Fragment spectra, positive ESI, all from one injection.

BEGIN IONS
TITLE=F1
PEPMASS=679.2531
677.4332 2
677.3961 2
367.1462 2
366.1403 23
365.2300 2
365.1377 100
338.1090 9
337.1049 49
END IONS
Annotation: Ion C38H40NaO10+, likely [2M+Na]+ of C19H20O5; structure open. Another ion of the same compound would help confirm this. Confidence 0.83. Observed at 6.3 min.

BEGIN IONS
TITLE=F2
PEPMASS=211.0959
150.0621 5
149.0599 54 C9H9O2+ (piece *CCOC(=O)c1ccccc1)
106.0357 8
105.0334 100 C7H5O+ benzoyl
95.0493 7 C6H7O+
77.0406 16 C6H5+ phenyl
END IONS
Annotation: Likely 2-(2-Hydroxyethoxy)ethyl benzoate, O=C(OCCOCCO)c1ccccc1 (C11H14O4, [M+H]+). Likely class: Benzene and substituted derivatives. Confidence 0.75. Observed at 5.7 min.
Possible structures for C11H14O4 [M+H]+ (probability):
  2-(2-Hydroxyethoxy)ethyl benzoate, O=C(OCCOCCO)c1ccccc1, p=0.75
  something else, p=0.25

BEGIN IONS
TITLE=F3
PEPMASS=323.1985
215.0193 4
211.0737 3
197.0125 5
155.0111 15 C3H8O5P+
138.0012 2
137.0000 100 C3H6O4P+
109.0054 11 C2H6O3P+
END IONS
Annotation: Likely butyl 3-dibutoxyphosphorylpropanoate, CCCCOC(=O)CCP(=O)(OCCCC)OCCCC (C15H31O5P, [M+H]+). Likely class: Organic phosphonic acids and derivatives. Confidence 0.71. Observed at 6.5 min.
Possible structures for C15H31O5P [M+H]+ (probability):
  butyl 3-dibutoxyphosphorylpropanoate, CCCCOC(=O)CCP(=O)(OCCCC)OCCCC, p=0.71
  something else, p=0.29

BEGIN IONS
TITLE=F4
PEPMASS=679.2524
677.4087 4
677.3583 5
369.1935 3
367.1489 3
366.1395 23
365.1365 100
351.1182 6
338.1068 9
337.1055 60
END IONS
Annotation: [2M+Na]+ of C19H20O5; best candidate, uncertain: 2-(2-benzoyloxyethoxy)ethyl 4-methylbenzoate, Cc1ccc(C(=O)OCCOCCOC(=O)c2ccccc2)cc1. Likely class: Benzene and substituted derivatives. Another ion of the same compound would help confirm this. Confidence 0.53. Observed at 6.4 min.

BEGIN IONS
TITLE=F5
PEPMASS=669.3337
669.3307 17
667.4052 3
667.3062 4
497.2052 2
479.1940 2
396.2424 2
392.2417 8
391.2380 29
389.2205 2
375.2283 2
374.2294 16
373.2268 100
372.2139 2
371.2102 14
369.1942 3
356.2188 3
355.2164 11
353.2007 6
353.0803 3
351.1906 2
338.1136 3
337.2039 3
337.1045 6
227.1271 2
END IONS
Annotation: Formula candidates: C37H49O11+ (94% of fragment height). Observed at 6.1 min.

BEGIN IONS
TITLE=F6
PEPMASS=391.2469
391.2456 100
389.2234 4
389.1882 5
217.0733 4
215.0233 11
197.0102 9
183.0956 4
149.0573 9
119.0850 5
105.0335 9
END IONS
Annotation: Ion formula probably C21H36NaO5+. Another ion of the same compound would help confirm this. Observed at 6.3 min.

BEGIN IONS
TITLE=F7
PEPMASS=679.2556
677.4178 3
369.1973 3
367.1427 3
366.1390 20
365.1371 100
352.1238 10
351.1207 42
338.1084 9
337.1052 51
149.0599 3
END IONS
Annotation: Ion C38H40NaO10+, likely [2M+Na]+ of C19H20O5; structure open. Likely class: Benzene and substituted derivatives. Another ion of the same compound would help confirm this. Confidence 0.84. Observed at 6.4 min.

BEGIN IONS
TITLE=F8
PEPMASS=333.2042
233.0690 3
215.0232 5
197.0111 3
179.0032 3
150.0636 13
149.0599 100 C9H9O2+
105.0336 26 C7H5O+
END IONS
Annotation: Ion C18H30NaO4+, likely [M+Na]+ of C18H30O4; structure open. Another ion of the same compound would help confirm this. Confidence 0.83. Observed at 6.3 min.

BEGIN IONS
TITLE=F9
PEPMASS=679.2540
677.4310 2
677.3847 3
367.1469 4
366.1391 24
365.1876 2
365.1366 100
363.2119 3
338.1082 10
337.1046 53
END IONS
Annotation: Ion C38H40NaO10+, likely [2M+Na]+ of C19H20O5; structure open. Another ion of the same compound would help confirm this. Confidence 0.73. Observed at 6.5 min.

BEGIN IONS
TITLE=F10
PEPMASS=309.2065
291.1970 5 C18H27O3+
263.2020 5 C17H27O2+
207.1382 3
205.1583 3
193.1215 14 C12H17O2+
181.1212 6 C11H17O2+
179.1423 6 C12H19O+
179.1073 8 C11H15O2+
177.1264 4
166.0947 10
165.1279 5 C11H17O+
165.0906 100 C10H13O2+
163.0745 5 C10H11O2+
151.1140 4
149.0564 3
135.1182 3
117.0705 3
109.1020 3
109.0323 4
107.0856 3
105.0703 3
105.0334 9 C7H5O+
99.0820 4 C6H11O+
95.0506 3
91.0535 3
79.0541 3
END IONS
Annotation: Ion formula probably C18H29O4+. A better scan would help confirm this. Confidence 0.84. Observed at 6.5 min.

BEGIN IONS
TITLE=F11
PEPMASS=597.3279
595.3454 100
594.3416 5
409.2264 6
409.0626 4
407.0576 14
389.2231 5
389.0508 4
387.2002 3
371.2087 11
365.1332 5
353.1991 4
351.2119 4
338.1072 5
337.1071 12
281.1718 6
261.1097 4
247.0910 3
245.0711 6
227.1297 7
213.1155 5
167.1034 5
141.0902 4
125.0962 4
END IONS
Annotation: The ion is C29H50NaO11+. A better scan would help confirm this. Some main peaks are unassigned, so the spectrum may be mixed. Observed at 5.8 min.

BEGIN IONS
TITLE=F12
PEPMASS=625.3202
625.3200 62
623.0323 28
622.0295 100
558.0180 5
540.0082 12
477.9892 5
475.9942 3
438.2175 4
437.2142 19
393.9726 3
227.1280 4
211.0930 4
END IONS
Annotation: Ion formula probably C30H50NaO12+. A better scan would help confirm this. Some main peaks are unassigned, so the spectrum may be mixed. Observed at 5.8 min.

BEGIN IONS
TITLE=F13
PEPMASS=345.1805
345.1832 36 C15H31NaO5P+ (precursor)
289.1177 22 C11H23NaO5P+
215.0269 4
197.0128 4
164.0788 6
163.0753 86 C10H11O2+
106.0365 9
105.0338 100 C7H5O+
95.0845 7
END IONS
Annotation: Ion C15H31NaO5P+, likely [M+Na]+ of C15H31O5P; structure open. Likely class: Organic phosphonic acids and derivatives. A better scan would help confirm this. Confidence 0.73. Observed at 6.5 min.
Possible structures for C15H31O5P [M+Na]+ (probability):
  butyl 3-dibutoxyphosphorylpropanoate, CCCCOC(=O)CCP(=O)(OCCCC)OCCCC, p=0.33
  butyl 2-dibutoxyphosphorylpropanoate, CCCCOC(=O)C(C)P(=O)(OCCCC)OCCCC, p=0.05
  something else, p=0.62

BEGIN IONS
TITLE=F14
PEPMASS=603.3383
601.3755 3
586.3303 6
585.3286 15 C30H49O11+
568.3177 4
567.3170 11 C30H47O10+
549.3065 8 C30H45O9+
417.2387 3
416.2367 15
415.2332 61 C21H35O8+
399.2274 3
398.2248 12
397.2220 59 C21H33O7+
380.2153 3
379.2121 11 C21H31O6+
365.1363 5
323.1838 2
305.1752 3
261.1090 3
245.1393 10 C12H21O5+
228.1306 15
227.1274 100 C12H19O4+
190.1152 6
189.1118 51 C9H17O4+
172.1055 2
171.1018 25 C9H15O3+
153.0914 17 C9H13O2+
143.1072 5 C8H15O2+
135.0804 5 C9H11O+
126.0987 2
125.0958 38 C8H13O+
107.0844 3
97.1012 11 C7H13+
END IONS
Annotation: Ion formula probably C30H51O12+. Another ion of the same compound would help confirm this. Confidence 0.86. Observed at 5.8 min.

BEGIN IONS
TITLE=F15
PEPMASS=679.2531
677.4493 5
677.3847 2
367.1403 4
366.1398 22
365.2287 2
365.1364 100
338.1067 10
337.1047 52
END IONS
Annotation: Formula candidates: C40H39O10+ (91% of fragment height). Observed at 6.1 min.

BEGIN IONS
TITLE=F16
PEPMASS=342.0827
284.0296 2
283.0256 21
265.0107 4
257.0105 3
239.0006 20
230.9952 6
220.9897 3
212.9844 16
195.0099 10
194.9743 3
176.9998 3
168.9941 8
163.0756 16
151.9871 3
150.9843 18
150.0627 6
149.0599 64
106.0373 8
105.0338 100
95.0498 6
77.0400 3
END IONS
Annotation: Probably not a sample metabolite as such: calcium adduct ion, CaC17H19N2OCl+. Confidence 0.55. Observed at 6.0 min.

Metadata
Species: Homo sapiens
Mass spectrometer: maXis
Preparation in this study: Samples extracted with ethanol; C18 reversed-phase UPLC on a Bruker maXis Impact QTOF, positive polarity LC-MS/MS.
Method: C18 RP-UPLC maXis Impact positive mode
Material: oral cavity swab
Clinical group: healthy late preterm infant
Accession: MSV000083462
